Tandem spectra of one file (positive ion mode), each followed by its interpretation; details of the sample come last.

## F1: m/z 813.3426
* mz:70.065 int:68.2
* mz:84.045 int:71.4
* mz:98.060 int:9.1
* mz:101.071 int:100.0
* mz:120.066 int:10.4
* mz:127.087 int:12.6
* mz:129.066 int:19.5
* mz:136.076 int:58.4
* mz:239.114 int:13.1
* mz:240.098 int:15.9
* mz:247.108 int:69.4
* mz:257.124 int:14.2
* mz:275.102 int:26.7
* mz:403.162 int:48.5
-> Fragments with one fitting formula: 136.076 C8H10NO+, 129.066 C5H9N2O2+, 120.066 C4H10NO3+, 101.071 C4H9N2O+, 98.060 C5H8NO+, 84.045 C4H6NO+, 70.065 C4H8N+. No formula scored well. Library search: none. Observed at 2.7 min.

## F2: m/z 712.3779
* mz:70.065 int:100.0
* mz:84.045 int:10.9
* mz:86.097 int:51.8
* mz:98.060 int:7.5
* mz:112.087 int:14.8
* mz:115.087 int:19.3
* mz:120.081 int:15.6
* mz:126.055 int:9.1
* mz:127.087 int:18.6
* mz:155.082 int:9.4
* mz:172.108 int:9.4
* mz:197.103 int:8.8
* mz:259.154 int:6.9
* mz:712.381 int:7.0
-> Fragments with one fitting formula: 155.082 C7H11N2O2+, 126.055 C6H8NO2+, 120.081 C8H10N+, 115.087 C5H11N2O+, 112.087 C5H10N3+, 98.060 C5H8NO+, 86.097 C5H12N+, 84.045 C4H6NO+, 70.065 C4H8N+. No formula scored well. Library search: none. Observed at 2.7 min.

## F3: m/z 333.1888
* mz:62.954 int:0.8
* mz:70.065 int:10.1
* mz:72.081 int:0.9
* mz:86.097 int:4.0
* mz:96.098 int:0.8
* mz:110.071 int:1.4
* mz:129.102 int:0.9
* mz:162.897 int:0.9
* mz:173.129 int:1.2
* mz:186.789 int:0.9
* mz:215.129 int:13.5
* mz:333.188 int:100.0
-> Fragments with one fitting formula: 110.071 C5H8N3+, 86.097 C5H12N+, 72.081 C4H10N+, 70.065 C4H8N+. No formula scored well. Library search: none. Observed at 2.7 min.

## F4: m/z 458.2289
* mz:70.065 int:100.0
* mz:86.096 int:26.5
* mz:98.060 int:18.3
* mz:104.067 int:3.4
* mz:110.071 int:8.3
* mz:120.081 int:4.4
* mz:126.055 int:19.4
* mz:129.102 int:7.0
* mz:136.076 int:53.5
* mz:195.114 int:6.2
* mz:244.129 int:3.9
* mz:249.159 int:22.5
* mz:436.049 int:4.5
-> Tentatively Tyr-Tyr-Leu, CC(C)CC(NC(=O)C(Cc1ccc(O)cc1)NC(=O)C(N)Cc1ccc(O)cc1)C(=O)O or a related isomer (C24H31N3O6, [M+H]+). Observed at 2.7 min.
Peak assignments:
  70.065 C4H8N+
  86.096 C5H12N+
  98.060 C5H8NO+
  110.071 C5H8N3+
  120.081 C8H10N+
  126.055 C6H8NO2+
  129.102 C6H13N2O+
  136.076 C8H10NO+
  195.114 C10H15N2O2+
  249.159 C14H21N2O2+

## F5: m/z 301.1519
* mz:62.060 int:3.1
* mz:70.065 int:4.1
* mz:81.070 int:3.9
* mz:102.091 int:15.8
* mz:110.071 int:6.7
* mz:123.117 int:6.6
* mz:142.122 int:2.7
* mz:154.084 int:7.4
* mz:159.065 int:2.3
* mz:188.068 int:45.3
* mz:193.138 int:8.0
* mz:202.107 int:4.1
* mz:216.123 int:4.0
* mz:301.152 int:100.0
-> C15H22N2NaO3+; most likely C15H22N2O3 as [M+Na]+. No structure assigned. Class: Carboxylic acids and derivatives. Observed at 2.7 min.
Peak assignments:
  62.060 C2H8NO+
  70.065 C4H8N+
  81.070 C6H9+
  102.091 C5H12NO+
  123.117 C9H15+
  142.122 C8H16NO+
  154.084 C6H13NNaO2+
  188.068 C9H11NNaO2+
  301.152 C15H22N2NaO3+ precursor

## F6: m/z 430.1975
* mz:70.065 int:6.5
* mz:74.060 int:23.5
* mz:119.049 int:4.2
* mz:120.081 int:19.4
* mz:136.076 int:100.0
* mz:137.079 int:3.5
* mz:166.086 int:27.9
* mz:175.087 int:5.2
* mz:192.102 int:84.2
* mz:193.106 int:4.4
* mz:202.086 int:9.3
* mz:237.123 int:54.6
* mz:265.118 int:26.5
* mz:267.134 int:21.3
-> Likely Tyr-Thr-Phe, CC(O)C(NC(=O)C(N)Cc1ccc(O)cc1)C(=O)NC(Cc1ccccc1)C(=O)O or a close isomer (C22H27N3O6, [M+H]+). Class: Carboxylic acids and derivatives. Observed at 2.7 min.
Peak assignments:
  70.065 C4H8N+
  74.060 C3H8NO+
  119.049 C8H7O+
  120.081 C8H10N+
  136.076 C8H10NO+
  166.086 C9H12NO2+
  175.087 C10H11N2O+
  192.102 C11H14NO2+
  202.086 C12H12NO2+
  237.123 C12H17N2O3+
  265.118 C13H17N2O4+
  267.134 C13H19N2O4+
Candidates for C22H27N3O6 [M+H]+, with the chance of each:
  Tyr-Thr-Phe, CC(O)C(NC(=O)C(N)Cc1ccc(O)cc1)C(=O)NC(Cc1ccccc1)C(=O)O (76%)
  something else (24%)

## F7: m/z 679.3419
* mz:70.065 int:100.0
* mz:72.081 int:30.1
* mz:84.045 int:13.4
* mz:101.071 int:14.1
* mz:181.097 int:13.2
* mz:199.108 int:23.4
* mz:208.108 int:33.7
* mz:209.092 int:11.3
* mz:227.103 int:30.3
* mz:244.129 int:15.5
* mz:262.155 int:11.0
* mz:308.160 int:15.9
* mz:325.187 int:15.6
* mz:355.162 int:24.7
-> Fragments with one fitting formula: 101.071 C4H9N2O+, 84.045 C4H6NO+, 72.081 C4H10N+, 70.065 C4H8N+. No formula scored well. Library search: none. Observed at 2.7 min.

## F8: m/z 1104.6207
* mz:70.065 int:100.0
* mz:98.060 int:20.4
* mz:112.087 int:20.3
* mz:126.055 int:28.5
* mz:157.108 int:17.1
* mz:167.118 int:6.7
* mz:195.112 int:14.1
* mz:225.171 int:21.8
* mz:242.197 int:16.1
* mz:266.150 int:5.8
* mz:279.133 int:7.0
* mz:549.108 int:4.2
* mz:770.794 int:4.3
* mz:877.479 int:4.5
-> Fragments with one fitting formula: 157.108 C6H13N4O+, 112.087 C5H10N3+, 98.060 C5H8NO+, 70.065 C4H8N+. No formula scored well. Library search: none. Observed at 2.8 min.

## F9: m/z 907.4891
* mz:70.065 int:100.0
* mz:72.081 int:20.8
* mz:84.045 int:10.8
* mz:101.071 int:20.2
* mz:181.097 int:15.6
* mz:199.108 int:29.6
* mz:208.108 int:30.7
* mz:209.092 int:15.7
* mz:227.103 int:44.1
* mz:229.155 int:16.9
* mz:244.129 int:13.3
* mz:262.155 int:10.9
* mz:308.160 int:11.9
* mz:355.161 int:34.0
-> Best ion formula, uncertain: C41H67N10O13+. Observed at 2.8 min.
Peak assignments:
  70.065 C4H8N+
  72.081 C4H10N+
  84.045 C4H6NO+
  101.071 C4H9N2O+
  181.097 C9H13N2O2+
  199.108 C9H15N2O3+
  208.108 C10H14N3O2+
  209.092 C10H13N2O3+
  227.103 C10H15N2O4+
  229.155 C11H21N2O3+
  244.129 C10H18N3O4+
  262.155 C14H20N3O2+

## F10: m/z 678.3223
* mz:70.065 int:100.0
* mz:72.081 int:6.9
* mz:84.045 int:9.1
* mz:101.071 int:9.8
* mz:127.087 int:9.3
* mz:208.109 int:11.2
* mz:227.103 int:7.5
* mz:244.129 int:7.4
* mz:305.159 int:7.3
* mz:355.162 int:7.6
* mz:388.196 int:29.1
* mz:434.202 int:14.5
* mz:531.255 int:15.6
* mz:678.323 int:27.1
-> C32H45N7NaO8+; most likely C32H45N7O8 as [M+Na]+. No structure assigned. Observed at 2.8 min.
Peak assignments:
  70.065 C4H8N+
  72.081 C4H10N+
  84.045 C4H6NO+
  101.071 C4H9N2O+
  127.087 C6H11N2O+
  678.323 C32H45N7NaO8+ precursor

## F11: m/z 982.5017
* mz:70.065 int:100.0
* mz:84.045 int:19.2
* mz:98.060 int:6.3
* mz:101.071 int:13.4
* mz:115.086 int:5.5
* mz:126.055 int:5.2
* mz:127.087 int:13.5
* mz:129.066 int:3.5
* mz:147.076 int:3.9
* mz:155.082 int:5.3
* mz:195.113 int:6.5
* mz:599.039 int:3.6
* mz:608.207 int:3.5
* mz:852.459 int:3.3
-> Fragments with one fitting formula: 155.082 C7H11N2O2+, 127.087 C6H11N2O+, 115.086 C5H11N2O+, 101.071 C4H9N2O+, 84.045 C4H6NO+, 70.065 C4H8N+. No formula scored well. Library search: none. Observed at 2.8 min.

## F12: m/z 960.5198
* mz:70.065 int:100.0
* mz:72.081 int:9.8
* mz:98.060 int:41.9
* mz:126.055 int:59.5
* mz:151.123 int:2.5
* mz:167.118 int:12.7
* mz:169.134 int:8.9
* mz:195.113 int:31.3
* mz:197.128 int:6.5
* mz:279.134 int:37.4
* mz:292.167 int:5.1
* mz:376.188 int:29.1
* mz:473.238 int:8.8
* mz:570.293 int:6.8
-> Best ion formula, uncertain: C49H70N9O11+. Observed at 2.8 min.
Peak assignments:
  70.065 C4H8N+
  72.081 C4H10N+
  98.060 C5H8NO+
  126.055 C6H8NO2+
  167.118 C9H15N2O+
  169.134 C9H17N2O+
  195.113 C10H15N2O2+
  197.128 C10H17N2O2+
  279.134 C14H19N2O4+

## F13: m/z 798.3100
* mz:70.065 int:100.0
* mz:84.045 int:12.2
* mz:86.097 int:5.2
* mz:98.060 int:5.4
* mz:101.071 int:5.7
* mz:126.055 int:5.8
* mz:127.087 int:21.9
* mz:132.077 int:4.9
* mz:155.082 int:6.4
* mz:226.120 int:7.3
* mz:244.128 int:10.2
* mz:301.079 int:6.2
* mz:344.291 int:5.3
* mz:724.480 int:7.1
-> C38H45N7NaO11+; most likely C38H45N7O11 as [M+Na]+. No structure assigned. Class: Polypeptides. This ion alone may not settle the call. Observed at 2.8 min.
Peak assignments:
  70.065 C4H8N+
  84.045 C4H6NO+
  86.097 C5H12N+
  98.060 C5H8NO+
  101.071 C4H9N2O+
  126.055 C6H8NO2+
  127.087 C6H11N2O+
  132.077 C4H10N3O2+
  155.082 C7H11N2O2+
  226.120 C13H17NNaO+

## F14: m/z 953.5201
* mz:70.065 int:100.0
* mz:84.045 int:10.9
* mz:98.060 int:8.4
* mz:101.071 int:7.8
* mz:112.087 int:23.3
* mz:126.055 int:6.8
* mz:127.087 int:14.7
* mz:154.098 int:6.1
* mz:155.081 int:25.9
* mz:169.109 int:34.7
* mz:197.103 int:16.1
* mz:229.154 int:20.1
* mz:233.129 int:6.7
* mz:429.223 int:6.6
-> Best ion formula, uncertain: C45H69N12O11+. Class: Polypeptides. Observed at 2.8 min.
Peak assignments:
  70.065 C4H8N+
  84.045 C4H6NO+
  98.060 C5H8NO+
  101.071 C4H9N2O+
  112.087 C5H10N3+
  126.055 C6H8NO2+
  127.087 C6H11N2O+
  154.098 C7H12N3O+
  155.081 C7H11N2O2+
  169.109 C7H13N4O+
  229.154 C11H21N2O3+
  233.129 C13H17N2O2+

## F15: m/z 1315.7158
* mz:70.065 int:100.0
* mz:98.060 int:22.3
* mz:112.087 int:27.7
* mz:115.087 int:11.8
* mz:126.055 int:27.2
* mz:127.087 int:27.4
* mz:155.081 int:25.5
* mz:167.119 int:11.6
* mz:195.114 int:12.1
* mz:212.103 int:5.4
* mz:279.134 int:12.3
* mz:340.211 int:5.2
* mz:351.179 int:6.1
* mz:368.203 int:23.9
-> Fragments with one fitting formula: 167.119 C9H15N2O+, 115.087 C5H11N2O+, 112.087 C5H10N3+, 98.060 C5H8NO+, 70.065 C4H8N+. No formula scored well. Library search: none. Observed at 2.9 min.

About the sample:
Species: Homo sapiens
MS platform: Q Exactive
Preparation in this study: Saliva dried, resuspended in 80% methanol-20% water, diluted 5x, injected in 50% MeOH; C18 reverse-phase UHPLC, Thermo Q Exactive, positive ESI, data-dependent MS/MS.
Material: saliva
Time: 16:00 h
Extract: 80% methanol
Project: SEED - Saliva Dataset
